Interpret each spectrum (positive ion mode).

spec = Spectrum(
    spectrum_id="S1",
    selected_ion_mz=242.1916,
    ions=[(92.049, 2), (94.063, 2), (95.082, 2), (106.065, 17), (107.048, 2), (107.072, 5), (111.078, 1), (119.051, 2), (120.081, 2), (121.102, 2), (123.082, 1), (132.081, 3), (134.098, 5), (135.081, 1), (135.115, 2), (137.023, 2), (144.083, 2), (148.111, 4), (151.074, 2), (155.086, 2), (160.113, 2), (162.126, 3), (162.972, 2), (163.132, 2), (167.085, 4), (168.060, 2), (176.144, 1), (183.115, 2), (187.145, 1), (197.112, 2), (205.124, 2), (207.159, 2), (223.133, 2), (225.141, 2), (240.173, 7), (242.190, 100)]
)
Tentative composition C17H24N+. A better scan would help confirm this. Retention 176 s.

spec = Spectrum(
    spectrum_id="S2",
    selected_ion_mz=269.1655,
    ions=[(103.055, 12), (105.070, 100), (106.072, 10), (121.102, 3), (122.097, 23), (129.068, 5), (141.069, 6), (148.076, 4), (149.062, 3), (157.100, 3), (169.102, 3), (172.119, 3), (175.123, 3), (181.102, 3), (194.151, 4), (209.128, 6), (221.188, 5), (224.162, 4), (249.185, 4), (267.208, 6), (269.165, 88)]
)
[M+H]+ of C17H20N2O; best candidate, uncertain: 1,3-Diphenethylurea, O=C(NCCc1ccccc1)NCCc1ccccc1. Class: Benzene and substituted derivatives. Retention 204 s.
Peak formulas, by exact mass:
  m/z 269.165 precursor
  m/z 141.069 C11H9+
  m/z 122.097 C8H12N+
  m/z 105.070 C8H9+
  m/z 103.055 C8H7+
Structure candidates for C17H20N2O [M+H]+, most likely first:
  1,3-Diphenethylurea, O=C(NCCc1ccccc1)NCCc1ccccc1: 0.57
  other: 0.43

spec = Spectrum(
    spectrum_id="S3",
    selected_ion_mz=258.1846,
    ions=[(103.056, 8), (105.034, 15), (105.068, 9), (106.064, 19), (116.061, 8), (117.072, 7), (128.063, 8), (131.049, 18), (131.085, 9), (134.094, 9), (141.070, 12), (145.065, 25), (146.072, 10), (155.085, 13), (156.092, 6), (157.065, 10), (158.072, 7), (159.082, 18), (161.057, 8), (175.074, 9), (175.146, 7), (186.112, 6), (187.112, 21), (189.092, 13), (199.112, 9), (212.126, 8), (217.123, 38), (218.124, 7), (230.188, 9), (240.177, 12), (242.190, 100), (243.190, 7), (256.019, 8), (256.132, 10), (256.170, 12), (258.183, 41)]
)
Tentative composition C17H24NO+. Retention 181 s.

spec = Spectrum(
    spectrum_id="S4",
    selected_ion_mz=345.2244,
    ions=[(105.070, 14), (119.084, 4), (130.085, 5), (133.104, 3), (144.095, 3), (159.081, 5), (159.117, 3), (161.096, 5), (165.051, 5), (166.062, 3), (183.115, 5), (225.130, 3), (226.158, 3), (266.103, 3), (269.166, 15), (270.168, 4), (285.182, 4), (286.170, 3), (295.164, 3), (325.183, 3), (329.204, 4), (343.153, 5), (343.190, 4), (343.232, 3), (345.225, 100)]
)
Fragments with one fitting formula: 159.117 C12H15+, 105.070 C8H9+. Retention 204 s.

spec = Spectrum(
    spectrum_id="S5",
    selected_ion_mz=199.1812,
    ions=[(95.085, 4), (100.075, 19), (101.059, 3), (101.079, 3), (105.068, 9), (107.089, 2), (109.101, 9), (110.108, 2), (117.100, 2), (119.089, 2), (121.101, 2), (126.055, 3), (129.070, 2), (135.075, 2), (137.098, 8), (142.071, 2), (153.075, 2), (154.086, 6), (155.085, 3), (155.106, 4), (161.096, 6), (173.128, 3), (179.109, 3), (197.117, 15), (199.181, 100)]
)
Tentative composition C11H23N2O+. This ion alone may not settle the call. Retention 190 s.

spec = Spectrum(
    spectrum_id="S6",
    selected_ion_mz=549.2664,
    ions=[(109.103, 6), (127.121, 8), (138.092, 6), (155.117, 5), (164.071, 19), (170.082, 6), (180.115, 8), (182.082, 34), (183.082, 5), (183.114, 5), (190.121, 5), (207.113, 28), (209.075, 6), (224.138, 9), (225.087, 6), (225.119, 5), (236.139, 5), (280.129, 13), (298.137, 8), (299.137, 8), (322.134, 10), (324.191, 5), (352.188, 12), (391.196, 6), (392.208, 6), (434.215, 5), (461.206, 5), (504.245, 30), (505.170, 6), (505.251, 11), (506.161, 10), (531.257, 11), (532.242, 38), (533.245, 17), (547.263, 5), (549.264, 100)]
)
Tentative formulas, best first: C24H41N2O12+ 0.47. Losses from the precursor: NH3 to 532.242, H2O to 531.257, CH3NO to 504.245. Fragments with one fitting formula: 170.082 C8H12NO3+. Retention 187 s.

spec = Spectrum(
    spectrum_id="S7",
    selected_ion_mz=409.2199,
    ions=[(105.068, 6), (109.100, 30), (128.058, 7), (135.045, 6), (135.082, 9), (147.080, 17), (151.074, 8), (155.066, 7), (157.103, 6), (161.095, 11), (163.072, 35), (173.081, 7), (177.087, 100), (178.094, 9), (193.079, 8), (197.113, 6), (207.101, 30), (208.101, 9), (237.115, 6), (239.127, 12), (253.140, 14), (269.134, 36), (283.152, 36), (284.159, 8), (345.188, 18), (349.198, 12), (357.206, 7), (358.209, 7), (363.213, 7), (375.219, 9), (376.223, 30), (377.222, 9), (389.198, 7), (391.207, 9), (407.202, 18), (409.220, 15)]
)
Tentative composition C20H34NaO7+. The call may need more than this one scan. Retention 175 s.
Peak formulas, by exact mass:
  m/z 409.220 precursor
  m/z 391.207 C20H32NaO6+ (H2O lost)
  m/z 363.213 C19H32NaO5+ (CH2O2 lost)
  m/z 349.198 C18H30NaO5+ (C2H4O2 lost)
  m/z 269.134 C12H22NaO5+
  m/z 253.140 C12H22NaO4+
  m/z 239.127 C13H19O4+
  m/z 207.101 C12H15O3+
  m/z 177.087 C9H14NaO2+
  m/z 173.081 C8H13O4+
  m/z 161.095 C11H13O+
  m/z 151.074 C7H12NaO2+
  m/z 147.080 C10H11O+
  m/z 109.100 C8H13+

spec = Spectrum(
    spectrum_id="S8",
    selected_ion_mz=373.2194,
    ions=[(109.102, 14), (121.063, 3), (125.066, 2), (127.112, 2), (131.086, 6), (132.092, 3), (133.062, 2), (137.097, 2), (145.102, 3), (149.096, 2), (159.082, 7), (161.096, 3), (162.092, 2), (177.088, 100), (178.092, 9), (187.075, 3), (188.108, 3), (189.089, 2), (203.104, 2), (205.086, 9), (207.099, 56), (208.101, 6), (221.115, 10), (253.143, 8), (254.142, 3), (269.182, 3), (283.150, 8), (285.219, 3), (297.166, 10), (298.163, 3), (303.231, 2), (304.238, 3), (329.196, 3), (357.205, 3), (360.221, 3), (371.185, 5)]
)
[M+H-H2O]+ of C15H30N6O6; a weak lead is Hexa(methoxymethyl)melamine, COCN(COC)c1nc(N(COC)COC)nc(N(COC)COC)n1 or something close to it. Retention 190 s.
Peak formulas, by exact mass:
  m/z 297.166 C12H21N6O3+ (C3H8O2 lost)
  m/z 283.150 C11H19N6O3+ (C4H10O2 lost)
  m/z 221.115 C11H15N3O2+•
  m/z 207.099 C10H13N3O2+•
  m/z 177.088 C7H9N6+
  m/z 131.086 C10H11+
  m/z 109.102 C8H13+
Structure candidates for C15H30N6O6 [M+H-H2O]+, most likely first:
  Hexa(methoxymethyl)melamine, COCN(COC)c1nc(N(COC)COC)nc(N(COC)COC)n1: 0.18
  other: 0.82

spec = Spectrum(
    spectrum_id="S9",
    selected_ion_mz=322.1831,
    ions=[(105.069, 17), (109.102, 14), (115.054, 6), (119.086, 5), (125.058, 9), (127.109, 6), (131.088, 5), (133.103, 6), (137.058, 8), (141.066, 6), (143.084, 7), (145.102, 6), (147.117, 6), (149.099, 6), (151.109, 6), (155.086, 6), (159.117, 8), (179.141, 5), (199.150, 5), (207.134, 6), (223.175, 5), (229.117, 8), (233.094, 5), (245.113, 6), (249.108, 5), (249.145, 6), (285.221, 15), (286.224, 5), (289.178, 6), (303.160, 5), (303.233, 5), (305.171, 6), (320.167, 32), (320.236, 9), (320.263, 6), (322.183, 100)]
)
Fragments with one fitting formula: 159.117 C12H15+, 155.086 C12H11+, 147.117 C11H15+, 145.102 C11H13+, 119.086 C9H11+, 115.054 C9H7+, 105.069 C8H9+. Retention 186 s.

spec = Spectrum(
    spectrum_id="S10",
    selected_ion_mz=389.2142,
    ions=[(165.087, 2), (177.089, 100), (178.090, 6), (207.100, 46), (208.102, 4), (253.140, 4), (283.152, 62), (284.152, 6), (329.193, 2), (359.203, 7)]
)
Ion C15H29N6O6+, likely [M+H]+ of C15H28N6O6; structure open. Retention 186 s.
Peak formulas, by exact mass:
  m/z 359.203 C14H27N6O5+ (CH2O lost)
  m/z 207.100 C8H11N6O+
  m/z 177.089 C7H9N6+
Structure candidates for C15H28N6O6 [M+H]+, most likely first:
  COCN(COC)c1nc(N(COC)COC)nc(N2COC(C)OC2)n1: 0.10
  COCN(COC)c1nc(N(COC)COC)nc(N(COC)C(C)=O)n1 (in silico): 0.03
  other: 0.87

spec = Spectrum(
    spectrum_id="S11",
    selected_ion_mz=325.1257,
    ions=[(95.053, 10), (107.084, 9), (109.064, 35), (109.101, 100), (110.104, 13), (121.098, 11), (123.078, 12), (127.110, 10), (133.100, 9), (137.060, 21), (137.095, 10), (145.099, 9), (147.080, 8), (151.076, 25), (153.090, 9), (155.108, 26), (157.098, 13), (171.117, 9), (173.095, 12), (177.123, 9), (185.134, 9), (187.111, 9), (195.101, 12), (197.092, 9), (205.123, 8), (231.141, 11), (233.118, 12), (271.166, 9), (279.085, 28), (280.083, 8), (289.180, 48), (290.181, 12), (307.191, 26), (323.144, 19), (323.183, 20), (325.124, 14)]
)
Fragments with one fitting formula: 171.117 C13H15+, 109.101 C8H13+. Retention 179 s.

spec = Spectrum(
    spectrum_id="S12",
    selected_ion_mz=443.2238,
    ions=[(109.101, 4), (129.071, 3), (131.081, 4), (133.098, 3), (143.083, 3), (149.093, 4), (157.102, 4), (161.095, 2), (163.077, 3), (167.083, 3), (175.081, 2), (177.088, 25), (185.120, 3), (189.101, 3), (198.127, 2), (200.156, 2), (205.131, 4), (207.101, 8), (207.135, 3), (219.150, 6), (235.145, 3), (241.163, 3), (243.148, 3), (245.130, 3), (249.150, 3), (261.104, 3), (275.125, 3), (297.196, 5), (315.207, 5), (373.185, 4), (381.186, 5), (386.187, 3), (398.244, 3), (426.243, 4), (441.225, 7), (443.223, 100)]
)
Fragments with one fitting formula: 157.102 C12H13+, 131.081 C5H11N2O2+, 109.101 C8H13+. Retention 185 s.

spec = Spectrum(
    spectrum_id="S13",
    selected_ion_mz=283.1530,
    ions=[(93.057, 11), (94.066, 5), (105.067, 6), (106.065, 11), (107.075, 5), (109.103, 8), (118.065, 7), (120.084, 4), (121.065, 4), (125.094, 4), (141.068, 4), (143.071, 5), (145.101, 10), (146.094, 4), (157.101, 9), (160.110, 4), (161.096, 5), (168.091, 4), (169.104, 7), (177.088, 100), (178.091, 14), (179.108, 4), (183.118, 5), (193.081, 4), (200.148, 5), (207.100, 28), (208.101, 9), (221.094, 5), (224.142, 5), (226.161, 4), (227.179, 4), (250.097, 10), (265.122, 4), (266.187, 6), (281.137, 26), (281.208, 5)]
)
Fragments with one fitting formula: 157.101 C12H13+, 145.101 C11H13+, 118.065 C8H8N+, 106.065 C7H8N+, 94.066 C6H8N+. Retention 181 s.

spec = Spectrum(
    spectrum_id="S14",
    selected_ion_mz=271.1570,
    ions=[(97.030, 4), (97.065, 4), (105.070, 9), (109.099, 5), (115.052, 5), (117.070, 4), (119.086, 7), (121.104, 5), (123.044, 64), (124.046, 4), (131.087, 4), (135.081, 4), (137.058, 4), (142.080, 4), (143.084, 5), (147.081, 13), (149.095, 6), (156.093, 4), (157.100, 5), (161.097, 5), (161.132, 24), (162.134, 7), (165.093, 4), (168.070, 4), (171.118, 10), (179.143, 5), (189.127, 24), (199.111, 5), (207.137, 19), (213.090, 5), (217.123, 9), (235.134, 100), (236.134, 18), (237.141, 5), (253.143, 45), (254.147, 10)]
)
Fragments with one fitting formula: 119.086 C9H11+, 105.070 C8H9+. Retention 179 s.

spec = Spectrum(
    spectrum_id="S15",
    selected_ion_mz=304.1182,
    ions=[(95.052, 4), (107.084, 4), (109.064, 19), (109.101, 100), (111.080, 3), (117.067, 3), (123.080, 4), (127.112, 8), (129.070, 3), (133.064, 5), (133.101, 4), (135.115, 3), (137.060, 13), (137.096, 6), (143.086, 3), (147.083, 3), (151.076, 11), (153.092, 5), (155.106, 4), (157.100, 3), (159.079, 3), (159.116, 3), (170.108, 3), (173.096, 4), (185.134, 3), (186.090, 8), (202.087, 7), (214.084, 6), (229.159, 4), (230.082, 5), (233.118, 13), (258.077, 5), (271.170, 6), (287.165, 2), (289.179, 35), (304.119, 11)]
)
Tentative composition C16H18NO5+. A better scan would help confirm this. Retention 179 s.
Peak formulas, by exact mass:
  m/z 304.119 precursor
  m/z 258.077 C14H12NO4+ (C2H6O lost)
  m/z 233.118 C14H17O3+ (C2HNO2 lost)
  m/z 230.082 C13H12NO3+ (C3H6O2 lost)
  m/z 202.087 C12H12NO2+
  m/z 186.090 C12H12NO+
  m/z 173.096 C12H13O+
  m/z 151.076 C9H11O2+
  m/z 137.096 C9H13O+
  m/z 137.060 C8H9O2+
  m/z 133.064 C9H9O+
  m/z 109.101 C8H13+
  m/z 109.064 C7H9O+

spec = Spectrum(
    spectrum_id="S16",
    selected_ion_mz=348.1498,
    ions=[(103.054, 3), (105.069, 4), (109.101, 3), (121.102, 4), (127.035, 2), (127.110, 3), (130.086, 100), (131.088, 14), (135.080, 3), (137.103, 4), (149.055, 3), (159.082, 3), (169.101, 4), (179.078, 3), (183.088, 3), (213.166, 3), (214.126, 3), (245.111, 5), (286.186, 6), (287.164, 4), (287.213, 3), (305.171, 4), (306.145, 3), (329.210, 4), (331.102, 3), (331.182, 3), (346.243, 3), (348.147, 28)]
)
Not annotated. Retention 196 s.

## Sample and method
Organism or sample type: Cyanobacteria
Instrument: maXis
Study design: A library of fractions from cyanobacterial collections was profiled by LC-MS/MS for natural product discovery on plates 32, 33 and 34. Runs are fractions of different collections plus solvent blanks; no experimental groups are compared.
Dataset: Cyanobacteria Plate 32 33 34
Accession: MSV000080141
